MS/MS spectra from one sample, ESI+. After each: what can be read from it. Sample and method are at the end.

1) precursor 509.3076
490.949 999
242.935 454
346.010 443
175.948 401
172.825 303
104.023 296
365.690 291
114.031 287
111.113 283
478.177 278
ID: Tentative composition C23H45N2O10+. Another ion of the same compound would help confirm this. Observed at 292 s.

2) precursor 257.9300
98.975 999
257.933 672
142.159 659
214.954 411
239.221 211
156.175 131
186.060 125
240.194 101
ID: No confident formula. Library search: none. Observed at 286 s.

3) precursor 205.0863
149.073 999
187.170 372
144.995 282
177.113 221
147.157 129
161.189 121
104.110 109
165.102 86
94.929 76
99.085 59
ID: Tentative composition C12H13O3+. A better scan would help confirm this. Much of the strong signal is not assigned to this ion. Observed at 283 s.

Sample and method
Acquired on: LTQ Velos ETD
Method: LC-MS/MS lipidomics, positive mode
Run type: blank
Title: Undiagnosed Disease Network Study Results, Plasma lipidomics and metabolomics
